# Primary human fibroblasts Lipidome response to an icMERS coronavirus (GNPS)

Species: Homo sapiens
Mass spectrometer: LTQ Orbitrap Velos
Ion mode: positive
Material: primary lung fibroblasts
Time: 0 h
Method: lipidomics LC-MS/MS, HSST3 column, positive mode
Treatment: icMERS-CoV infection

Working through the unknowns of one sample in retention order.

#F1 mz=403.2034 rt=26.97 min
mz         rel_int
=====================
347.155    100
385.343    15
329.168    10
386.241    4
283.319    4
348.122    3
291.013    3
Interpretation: Formula candidates: C22H31N2O3S+, score 0.11. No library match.

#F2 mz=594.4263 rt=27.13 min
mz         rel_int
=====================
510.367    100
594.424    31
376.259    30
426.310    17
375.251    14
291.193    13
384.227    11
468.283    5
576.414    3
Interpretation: Formula candidates: C34H61NO5P+, score 0.35. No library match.

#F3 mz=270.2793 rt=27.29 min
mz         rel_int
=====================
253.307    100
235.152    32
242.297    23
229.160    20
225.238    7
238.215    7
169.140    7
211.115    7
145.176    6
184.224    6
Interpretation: Tentative composition C17H36NO+. A better scan would help confirm this. Much of the strong signal is not assigned to this ion.

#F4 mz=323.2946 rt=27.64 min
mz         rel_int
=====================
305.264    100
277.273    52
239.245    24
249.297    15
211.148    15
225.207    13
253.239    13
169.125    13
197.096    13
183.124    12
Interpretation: Ion formula C21H39O2+; adduct and structure open. A better scan would help confirm this. Much of the strong signal is not assigned to this ion.

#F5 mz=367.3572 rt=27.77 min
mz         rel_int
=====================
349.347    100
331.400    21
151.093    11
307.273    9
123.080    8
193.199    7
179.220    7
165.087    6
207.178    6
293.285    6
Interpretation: Tentatively the lipid FA 24:1 (C24H46O2, [M+H]+).
Peaks: 349.347: C24H45O+; 293.285: C20H37O+; 123.080: C8H11O+

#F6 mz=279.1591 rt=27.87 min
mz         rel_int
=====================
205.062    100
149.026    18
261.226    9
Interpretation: Ion formula C16H23O4+; adduct and structure open. A better scan would help confirm this. Much of the strong signal is not assigned to this ion.

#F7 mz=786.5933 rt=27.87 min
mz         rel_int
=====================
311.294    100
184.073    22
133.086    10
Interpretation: Tentative composition C40H84NO13+.
Peaks: 311.294: C20H39O2+; 184.073: C9H12O4+•; 133.086: C6H13O3+
Candidates for C40H80O13 [M+NH4]+, with the chance of each: 0.48 CCCCCCCCCCCCCCCCCC(=O)OCCOCCOCCOCCOCCOCCOCCOCCOCCOCCOCCO; 0.52 other

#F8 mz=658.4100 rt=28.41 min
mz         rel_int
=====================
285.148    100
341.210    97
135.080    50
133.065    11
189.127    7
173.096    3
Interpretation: Likely formula C41H52O6 ([M+NH4]+, ion C41H56NO6+). Class: Benzene and substituted derivatives.
Peaks: 341.210: C22H29O3+; 285.148: C18H21O3+; 189.127: C13H17O+; 135.080: C9H11O+; 133.065: C9H9O+
Candidates for C41H52O6 [M+NH4]+, with the chance of each: 0.22 CC(C)(C)c1ccc(OCC(O)COc2ccc(C(C)(C)c3ccc(OCC(O)COc4ccc(C(C)(C)C)cc4)cc3)cc2)cc1 (in silico); 0.78 other

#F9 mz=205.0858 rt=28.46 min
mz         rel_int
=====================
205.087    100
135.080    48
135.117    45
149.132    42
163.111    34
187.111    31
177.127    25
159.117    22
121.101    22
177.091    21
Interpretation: Ion formula C12H13O3+; adduct and structure open.

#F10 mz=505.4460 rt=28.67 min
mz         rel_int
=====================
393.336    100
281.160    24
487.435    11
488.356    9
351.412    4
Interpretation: Neutral losses: H2O to 487.435. Formula candidates: C30H57N4O2+, score 0.48. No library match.

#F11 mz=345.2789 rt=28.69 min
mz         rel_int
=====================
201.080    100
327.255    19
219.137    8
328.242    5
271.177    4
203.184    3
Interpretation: Tentative composition C23H37O2+. A better scan would help confirm this. Much of the strong signal is not assigned to this ion.

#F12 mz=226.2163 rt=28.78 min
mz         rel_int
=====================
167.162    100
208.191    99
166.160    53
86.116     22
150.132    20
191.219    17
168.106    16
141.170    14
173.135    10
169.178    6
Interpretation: Tentative composition C14H28NO+. Much of the strong signal is not assigned to this ion.

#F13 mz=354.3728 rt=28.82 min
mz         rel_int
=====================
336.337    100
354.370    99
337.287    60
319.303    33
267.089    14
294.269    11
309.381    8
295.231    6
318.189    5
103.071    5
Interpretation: Tentative composition C23H48NO+.

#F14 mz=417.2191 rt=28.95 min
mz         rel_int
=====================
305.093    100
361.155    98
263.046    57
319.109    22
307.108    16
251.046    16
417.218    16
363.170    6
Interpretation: Neutral losses: C4H8 to 361.155. Formula candidates: C24H34O4P+, score 0.29. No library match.

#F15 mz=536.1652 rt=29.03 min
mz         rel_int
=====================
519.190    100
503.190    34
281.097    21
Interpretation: Likely siloxane background ion. A better scan would help confirm this.

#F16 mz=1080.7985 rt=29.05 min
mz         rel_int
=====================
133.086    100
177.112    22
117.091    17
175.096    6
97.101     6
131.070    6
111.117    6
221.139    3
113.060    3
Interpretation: Tentatively CCCCCCCCCCCCCCCCCCOCCOCCOCCOCCOCCOCCOCCOCCOCCOCCOCCOCCOCCOCCOCCOCCOCCOCCO or a related isomer (C54H110O19, [M+NH4]+). Class: Organooxygen compounds.
Peaks: 177.112: C8H17O4+; 175.096: C8H15O4+; 133.086: C6H13O3+; 131.070: C6H11O3+; 117.091: C6H13O2+; 111.117: C8H15+; 97.101: C7H13+
Candidates for C54H110O19 [M+NH4]+, with the chance of each: 0.38 CCCCCCCCCCCCCCCCCCOCCOCCOCCOCCOCCOCCOCCOCCOCCOCCOCCOCCOCCOCCOCCOCCOCCOCCO; 0.62 other

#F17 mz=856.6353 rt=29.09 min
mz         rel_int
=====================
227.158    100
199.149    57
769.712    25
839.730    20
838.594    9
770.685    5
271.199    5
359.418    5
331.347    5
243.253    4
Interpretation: Tentative composition C44H90NO14+. A better scan would help confirm this. Much of the strong signal is not assigned to this ion.

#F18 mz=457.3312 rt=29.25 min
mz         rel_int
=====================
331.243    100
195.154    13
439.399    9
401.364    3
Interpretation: Tentative composition C29H45O4+. A better scan would help confirm this. Much of the strong signal is not assigned to this ion.

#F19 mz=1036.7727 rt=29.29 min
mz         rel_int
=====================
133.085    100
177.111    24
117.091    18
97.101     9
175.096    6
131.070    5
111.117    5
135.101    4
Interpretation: Likely formula C52H106O18 ([M+NH4]+, ion C52H110NO18+).
Peaks: 177.111: C8H17O4+; 175.096: C8H15O4+; 133.085: C6H13O3+; 131.070: C6H11O3+; 117.091: C6H13O2+; 111.117: C8H15+; 97.101: C7H13+
Candidates for C52H106O18 [M+NH4]+, with the chance of each: 0.30 CCCCCCCCCCCCCCCCCCOCCOCCOCCOCCOCCOCCOCCOCCOCCOCCOCCOCCOCCOCCOCCOCCOCCO; 0.70 other

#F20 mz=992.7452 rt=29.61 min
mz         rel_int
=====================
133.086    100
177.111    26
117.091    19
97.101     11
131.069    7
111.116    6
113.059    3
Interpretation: Likely formula C50H102O17 ([M+NH4]+, ion C50H106NO17+).
Peaks: 177.111: C8H17O4+; 133.086: C6H13O3+; 131.069: C6H11O3+; 117.091: C6H13O2+; 111.116: C8H15+; 97.101: C7H13+
Candidates for C50H102O17 [M+NH4]+, with the chance of each: 0.50 CCCCCCCCCCCCCCCCCCOCCOCCOCCOCCOCCOCCOCCOCCOCCOCCOCCOCCOCCOCCOCCOCCO; 0.05 CC(C)CCCCCCCCCCCCCCCOCCOCCOCCOCCOCCOCCOCCOCCOCCOCCOCCOCCOCCOCCOCCOCCO; 0.45 other

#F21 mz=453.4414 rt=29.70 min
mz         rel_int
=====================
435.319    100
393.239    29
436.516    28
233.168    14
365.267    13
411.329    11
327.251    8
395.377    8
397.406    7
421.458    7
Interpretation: Tentative composition C28H57N2O2+. A better scan would help confirm this. Much of the strong signal is not assigned to this ion.

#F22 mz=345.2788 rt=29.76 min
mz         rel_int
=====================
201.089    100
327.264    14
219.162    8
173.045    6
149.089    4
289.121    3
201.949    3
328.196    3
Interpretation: Tentative composition C23H37O2+.

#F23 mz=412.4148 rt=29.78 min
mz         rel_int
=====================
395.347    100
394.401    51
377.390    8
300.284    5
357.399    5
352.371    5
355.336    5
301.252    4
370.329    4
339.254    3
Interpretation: Tentative composition C26H54NO2+. Much of the strong signal is not assigned to this ion.

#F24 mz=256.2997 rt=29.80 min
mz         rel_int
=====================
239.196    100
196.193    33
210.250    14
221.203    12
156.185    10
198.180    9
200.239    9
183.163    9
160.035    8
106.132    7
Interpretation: Tentative composition C17H38N+. Much of the strong signal is not assigned to this ion.

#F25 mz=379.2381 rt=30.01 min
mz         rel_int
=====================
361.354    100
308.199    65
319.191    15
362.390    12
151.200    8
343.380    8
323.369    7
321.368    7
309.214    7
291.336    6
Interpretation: Tentative composition C24H31N2O2+.

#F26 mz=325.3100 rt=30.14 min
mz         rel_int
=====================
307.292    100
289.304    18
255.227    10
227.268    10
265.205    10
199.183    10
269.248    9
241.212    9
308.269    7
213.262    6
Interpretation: Tentative composition C21H41O2+. A better scan would help confirm this. Much of the strong signal is not assigned to this ion.

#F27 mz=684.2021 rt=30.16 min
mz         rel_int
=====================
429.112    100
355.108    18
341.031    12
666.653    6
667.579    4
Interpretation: Likely siloxane background ion. A better scan would help confirm this.

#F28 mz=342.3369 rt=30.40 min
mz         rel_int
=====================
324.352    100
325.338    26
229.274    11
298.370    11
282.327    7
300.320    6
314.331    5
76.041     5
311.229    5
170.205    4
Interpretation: Tentative composition C21H44NO2+. Much of the strong signal is not assigned to this ion.

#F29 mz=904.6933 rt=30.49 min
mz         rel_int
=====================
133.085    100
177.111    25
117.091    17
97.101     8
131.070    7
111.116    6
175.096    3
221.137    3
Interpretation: Tentatively CCCCCCCCCCCCCCCCCCOCCOCCOCCOCCOCCOCCOCCOCCOCCOCCOCCOCCOCCOCCO or a related isomer (C46H94O15, [M+NH4]+).
Peaks: 177.111: C8H17O4+; 133.085: C6H13O3+; 131.070: C6H11O3+; 117.091: C6H13O2+; 111.116: C8H15+; 97.101: C7H13+
Candidates for C46H94O15 [M+NH4]+, with the chance of each: 0.46 CCCCCCCCCCCCCCCCCCOCCOCCOCCOCCOCCOCCOCCOCCOCCOCCOCCOCCOCCOCCO; 0.54 other

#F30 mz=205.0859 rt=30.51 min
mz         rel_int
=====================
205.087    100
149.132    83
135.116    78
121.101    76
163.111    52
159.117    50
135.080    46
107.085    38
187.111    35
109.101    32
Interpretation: Ion formula C12H13O3+; adduct and structure open. A better scan would help confirm this.

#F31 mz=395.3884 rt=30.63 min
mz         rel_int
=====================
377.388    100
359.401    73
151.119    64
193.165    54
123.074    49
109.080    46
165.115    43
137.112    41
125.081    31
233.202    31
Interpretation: Ion formula C26H51O2+; adduct and structure open. A better scan would help confirm this. Much of the strong signal is not assigned to this ion.

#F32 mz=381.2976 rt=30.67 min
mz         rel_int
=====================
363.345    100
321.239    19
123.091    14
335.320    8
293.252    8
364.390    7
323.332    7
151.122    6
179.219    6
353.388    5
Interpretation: Tentative composition C21H42NaO4+. A better scan would help confirm this.

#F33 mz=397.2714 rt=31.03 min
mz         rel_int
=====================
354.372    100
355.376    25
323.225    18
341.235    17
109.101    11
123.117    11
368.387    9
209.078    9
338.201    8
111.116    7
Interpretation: Fragments with one fitting formula: 123.117 C9H15+, 111.116 C8H15+, 109.101 C8H13+. No formula scored well. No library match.

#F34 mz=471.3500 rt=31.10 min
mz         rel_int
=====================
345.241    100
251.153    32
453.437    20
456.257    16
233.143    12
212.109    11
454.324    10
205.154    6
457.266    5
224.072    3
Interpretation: Tentative composition C30H47O4+. A better scan would help confirm this.
Peaks: 345.241: C22H33O3+
